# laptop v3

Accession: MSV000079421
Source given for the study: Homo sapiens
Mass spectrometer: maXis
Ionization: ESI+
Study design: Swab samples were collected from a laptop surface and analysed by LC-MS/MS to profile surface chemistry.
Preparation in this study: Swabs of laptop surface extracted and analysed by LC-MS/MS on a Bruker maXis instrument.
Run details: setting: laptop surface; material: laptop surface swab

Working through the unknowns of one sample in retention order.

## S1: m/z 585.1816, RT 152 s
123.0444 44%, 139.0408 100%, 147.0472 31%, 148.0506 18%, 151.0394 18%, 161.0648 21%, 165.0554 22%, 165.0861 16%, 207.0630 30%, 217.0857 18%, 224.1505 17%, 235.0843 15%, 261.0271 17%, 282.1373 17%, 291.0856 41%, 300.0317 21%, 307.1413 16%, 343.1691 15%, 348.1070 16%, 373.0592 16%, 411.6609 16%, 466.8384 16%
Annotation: Composition C26H33O15+; not identified further. Some main peaks are unassigned, so the spectrum may be mixed.

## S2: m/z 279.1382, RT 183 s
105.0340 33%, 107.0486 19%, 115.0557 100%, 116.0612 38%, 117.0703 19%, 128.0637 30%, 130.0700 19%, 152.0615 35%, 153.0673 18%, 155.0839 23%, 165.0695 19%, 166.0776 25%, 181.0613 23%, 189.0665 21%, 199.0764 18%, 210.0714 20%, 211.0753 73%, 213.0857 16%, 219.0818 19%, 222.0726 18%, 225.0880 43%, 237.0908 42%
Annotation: C19H19O2+; most likely C19H18O2 as [M+H]+. No structure assigned.

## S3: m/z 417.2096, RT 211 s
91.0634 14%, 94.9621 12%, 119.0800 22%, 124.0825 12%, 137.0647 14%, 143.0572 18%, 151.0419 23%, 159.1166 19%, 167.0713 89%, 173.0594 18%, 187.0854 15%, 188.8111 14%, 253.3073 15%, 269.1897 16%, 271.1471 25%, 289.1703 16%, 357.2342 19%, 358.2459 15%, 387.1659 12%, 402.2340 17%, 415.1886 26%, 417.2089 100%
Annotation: Fragments with one fitting formula: 159.1166 C12H15+.

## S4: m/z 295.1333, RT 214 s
128.0640 36%, 141.0692 31% <C11H9+>, 152.0635 33%, 153.0692 35% <C12H9+>, 165.0701 84% <C13H9+>, 177.0676 34%, 181.0667 49%, 183.0810 42% <C13H11O+>, 189.0700 54% <C15H9+>, 190.0770 52% <C15H10+•>, 191.0852 36% <C15H11+>, 194.0730 55% <C14H10O+•>, 195.0817 35%, 199.0720 29%, 202.0783 27% <C16H10+•>, 207.0800 35% <C15H11O+>, 211.0770 53%, 218.0746 45%, 219.0835 80%, 223.0751 100% <C15H11O2+>, 232.0873 27% <C17H12O+•>, 237.0927 59%
Annotation: Ion formula probably C19H19O3+.

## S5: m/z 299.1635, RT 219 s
115.0550 23% <C9H7+>, 129.0745 23%, 141.0712 19%, 152.0620 47% <C12H8+•>, 153.0692 28% <C12H9+>, 155.0856 20% <C12H11+>, 165.0704 98% <C13H9+>, 169.0663 22%, 178.0784 27% <C14H10+•>, 179.0849 19% <C14H11+>, 181.0645 51% <C13H9O+>, 182.0703 24%, 183.0789 44%, 193.0639 36%, 195.0801 21% <C14H11O+>, 197.0603 58% <C13H9O2+>, 198.0601 28%, 199.0770 26%, 200.0780 25%, 210.0688 27% <C14H10O2+•>, 211.0749 100% <C14H11O2+>, 212.0774 19%
Annotation: Tentatively Oc1ccc2cc1-c1cc(ccc1O)CCC(O)CCCC2 or a related isomer (C19H22O3, [M+H]+).
Chance of each structure for C19H22O3 [M+H]+: Oc1ccc2cc1-c1cc(ccc1O)CCC(O)CCCC2 (0.41); Acerogenin B, Oc1ccc2cc1Oc1ccc(cc1)CCCCC(O)CC2 (0.06); none of these (0.53)

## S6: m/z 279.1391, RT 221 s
105.0339 17% <C7H5O+>, 107.0494 65% <C7H7O+>, 115.0544 64% <C9H7+>, 116.0604 19%, 117.0700 24% <C9H9+>, 123.0458 19%, 128.0634 46%, 129.0692 18%, 131.0463 28%, 133.0653 20% <C9H9O+>, 143.0864 20% <C11H11+>, 153.0707 22% <C12H9+>, 154.0776 18% <C12H10+•>, 165.0701 29% <C13H9+>, 168.0568 24% <C12H8O+•>, 178.0767 17% <C14H10+•>, 197.0621 16%, 210.0652 22%, 211.0749 100% <C14H11O2+>, 212.0780 31%, 225.0907 39% <C15H13O2+>, 237.0900 31% <C16H13O2+>
Annotation: C19H19O2+; most likely C19H18O2 as [M+H]+. No structure assigned.
Chance of each structure for C19H18O2 [M+H]+: Oc1ccc2cc1Oc1ccc(cc1)CCC=CC=CC2 (0.10); none of these (0.90)

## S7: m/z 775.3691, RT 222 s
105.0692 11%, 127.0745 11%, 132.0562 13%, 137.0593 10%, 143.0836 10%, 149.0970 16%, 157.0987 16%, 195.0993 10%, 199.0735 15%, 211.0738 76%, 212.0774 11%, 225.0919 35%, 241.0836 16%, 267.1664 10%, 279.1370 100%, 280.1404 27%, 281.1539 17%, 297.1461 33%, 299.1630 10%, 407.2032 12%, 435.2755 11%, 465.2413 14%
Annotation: Fragments with one fitting formula: 149.0970 C10H13O+, 105.0692 C8H9+.

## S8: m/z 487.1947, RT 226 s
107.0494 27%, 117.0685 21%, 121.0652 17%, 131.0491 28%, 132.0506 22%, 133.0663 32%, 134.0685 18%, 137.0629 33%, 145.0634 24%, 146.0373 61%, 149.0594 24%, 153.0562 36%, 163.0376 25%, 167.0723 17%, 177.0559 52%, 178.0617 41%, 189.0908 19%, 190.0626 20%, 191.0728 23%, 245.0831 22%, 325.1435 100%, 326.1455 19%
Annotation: Neutral losses: C6H10O5 to 325.1435. Fragments with one fitting formula: 121.0652 C8H9O+, 107.0494 C7H7O+.

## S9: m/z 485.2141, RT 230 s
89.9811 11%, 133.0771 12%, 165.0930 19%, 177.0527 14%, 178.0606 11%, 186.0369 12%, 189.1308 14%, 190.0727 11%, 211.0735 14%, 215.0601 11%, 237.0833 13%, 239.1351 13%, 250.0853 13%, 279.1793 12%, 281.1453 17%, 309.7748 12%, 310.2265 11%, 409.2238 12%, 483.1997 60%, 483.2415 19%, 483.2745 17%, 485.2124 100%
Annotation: Ion formula probably C25H34NaO8+. This ion alone may not settle the call.

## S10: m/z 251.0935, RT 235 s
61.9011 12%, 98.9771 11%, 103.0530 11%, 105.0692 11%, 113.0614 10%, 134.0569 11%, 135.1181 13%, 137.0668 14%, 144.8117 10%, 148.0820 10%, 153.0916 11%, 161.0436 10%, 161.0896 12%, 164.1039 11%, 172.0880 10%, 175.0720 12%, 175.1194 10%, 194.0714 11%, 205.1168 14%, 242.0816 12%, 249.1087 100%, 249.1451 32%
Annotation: Fragments with one fitting formula: 105.0692 C8H9+.

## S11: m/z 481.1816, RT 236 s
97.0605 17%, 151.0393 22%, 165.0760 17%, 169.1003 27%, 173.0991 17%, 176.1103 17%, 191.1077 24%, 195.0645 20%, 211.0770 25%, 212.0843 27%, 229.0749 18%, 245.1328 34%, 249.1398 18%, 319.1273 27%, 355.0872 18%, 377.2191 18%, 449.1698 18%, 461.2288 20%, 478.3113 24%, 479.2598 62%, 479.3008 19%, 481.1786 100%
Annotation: Neutral losses: C6H10O5 to 319.1273.

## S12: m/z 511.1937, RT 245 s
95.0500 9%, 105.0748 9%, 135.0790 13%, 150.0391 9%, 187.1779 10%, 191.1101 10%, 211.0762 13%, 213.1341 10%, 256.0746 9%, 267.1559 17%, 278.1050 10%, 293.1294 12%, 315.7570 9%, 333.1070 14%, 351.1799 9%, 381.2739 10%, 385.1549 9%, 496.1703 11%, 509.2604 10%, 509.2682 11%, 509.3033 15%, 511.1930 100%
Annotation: Ion formula probably C26H32NaO9+. A better scan would help confirm this.

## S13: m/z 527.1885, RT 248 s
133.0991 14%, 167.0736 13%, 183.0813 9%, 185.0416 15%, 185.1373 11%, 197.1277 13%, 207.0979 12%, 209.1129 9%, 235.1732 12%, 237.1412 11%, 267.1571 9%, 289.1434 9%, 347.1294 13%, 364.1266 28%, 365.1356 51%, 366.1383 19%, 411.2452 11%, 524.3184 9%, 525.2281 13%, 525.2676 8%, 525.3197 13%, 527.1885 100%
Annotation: Neutral losses: C6H10O5 to 365.1356.

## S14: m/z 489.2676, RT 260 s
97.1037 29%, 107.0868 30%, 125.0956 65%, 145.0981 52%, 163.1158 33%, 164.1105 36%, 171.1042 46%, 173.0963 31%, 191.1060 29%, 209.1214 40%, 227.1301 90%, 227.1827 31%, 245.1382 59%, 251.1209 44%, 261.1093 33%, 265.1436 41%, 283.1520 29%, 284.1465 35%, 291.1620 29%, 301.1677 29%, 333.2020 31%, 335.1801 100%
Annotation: Possibly a dimer of the ion at 245.1382.

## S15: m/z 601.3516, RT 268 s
107.0493 100% <C7H7O+>, 108.0518 7%, 121.0657 4%, 133.0648 10% <C9H9O+>, 147.0795 15% <C10H11O+>, 161.0923 3%, 175.1169 4%, 189.1261 15% <C13H17O+>, 190.1319 4%, 213.0940 3%, 283.1693 27% <C19H23O2+>, 284.1731 8%
Annotation: Ion formula probably C38H49O6+.
Chance of each structure for C19H24O3 [2M+H]+: Centrolobol, Oc1ccc(CCCCC(O)CCc2ccc(O)cc2)cc1 (0.30); none of these (0.70)

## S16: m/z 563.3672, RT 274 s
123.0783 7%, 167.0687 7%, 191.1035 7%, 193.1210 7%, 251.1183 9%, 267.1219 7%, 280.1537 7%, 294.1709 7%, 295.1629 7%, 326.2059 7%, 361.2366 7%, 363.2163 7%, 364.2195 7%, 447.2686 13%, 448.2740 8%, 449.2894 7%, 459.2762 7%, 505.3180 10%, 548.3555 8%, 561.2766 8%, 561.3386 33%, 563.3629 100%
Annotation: No annotation.

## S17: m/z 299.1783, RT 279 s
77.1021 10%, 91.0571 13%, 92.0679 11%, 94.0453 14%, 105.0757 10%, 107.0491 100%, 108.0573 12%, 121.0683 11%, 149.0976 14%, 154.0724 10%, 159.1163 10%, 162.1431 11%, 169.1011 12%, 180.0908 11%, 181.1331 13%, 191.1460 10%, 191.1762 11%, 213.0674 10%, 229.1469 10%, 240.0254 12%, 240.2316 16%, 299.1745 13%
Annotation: Candidate ion formulas, none certain: C15H27N2O2S+ 0.12. Fragments with one fitting formula: 169.1011 C13H13+, 159.1163 C12H15+.

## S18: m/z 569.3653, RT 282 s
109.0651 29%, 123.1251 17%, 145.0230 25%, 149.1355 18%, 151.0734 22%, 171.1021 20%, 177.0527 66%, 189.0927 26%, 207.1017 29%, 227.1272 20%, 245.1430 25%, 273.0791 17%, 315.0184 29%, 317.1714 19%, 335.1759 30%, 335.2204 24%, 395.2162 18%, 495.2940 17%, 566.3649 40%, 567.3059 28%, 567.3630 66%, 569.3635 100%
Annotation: Fragments with one fitting formula: 171.1021 C9H15O3+, 109.0651 C7H9O+.

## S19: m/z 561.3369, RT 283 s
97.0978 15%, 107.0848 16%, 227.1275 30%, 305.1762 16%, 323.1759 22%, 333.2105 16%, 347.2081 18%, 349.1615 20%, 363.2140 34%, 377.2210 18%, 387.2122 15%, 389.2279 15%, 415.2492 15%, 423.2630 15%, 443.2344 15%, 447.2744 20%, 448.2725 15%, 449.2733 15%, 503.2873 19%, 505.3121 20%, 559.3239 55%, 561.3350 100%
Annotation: Fragments with one fitting formula: 107.0848 C8H11+.

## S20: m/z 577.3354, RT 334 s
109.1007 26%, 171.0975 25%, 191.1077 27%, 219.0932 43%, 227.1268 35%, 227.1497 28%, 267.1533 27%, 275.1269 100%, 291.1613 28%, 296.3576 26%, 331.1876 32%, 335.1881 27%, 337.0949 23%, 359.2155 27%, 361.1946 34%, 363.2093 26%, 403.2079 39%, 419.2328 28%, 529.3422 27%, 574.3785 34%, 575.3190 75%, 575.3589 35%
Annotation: Fragments with one fitting formula: 109.1007 C8H13+.

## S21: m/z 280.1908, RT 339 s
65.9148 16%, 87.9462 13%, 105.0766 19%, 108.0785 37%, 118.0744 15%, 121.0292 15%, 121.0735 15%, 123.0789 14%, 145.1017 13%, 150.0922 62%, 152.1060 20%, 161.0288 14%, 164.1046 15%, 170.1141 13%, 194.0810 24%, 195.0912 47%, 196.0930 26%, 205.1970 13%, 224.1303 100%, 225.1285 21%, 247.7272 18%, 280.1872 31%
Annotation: C16H26NO3+; most likely C16H25NO3 as [M+H]+. No structure assigned. Some main peaks are unassigned, so the spectrum may be mixed.

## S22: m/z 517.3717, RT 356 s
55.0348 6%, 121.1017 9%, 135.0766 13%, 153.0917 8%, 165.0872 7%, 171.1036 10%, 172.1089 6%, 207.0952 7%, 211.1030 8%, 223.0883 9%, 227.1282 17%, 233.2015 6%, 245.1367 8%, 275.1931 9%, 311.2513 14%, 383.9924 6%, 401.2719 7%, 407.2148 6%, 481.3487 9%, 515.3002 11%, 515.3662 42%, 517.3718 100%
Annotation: Neutral losses: 2 H2O to 481.3487. Fragments with one fitting formula: 153.0917 C9H13O2+, 121.1017 C9H13+.
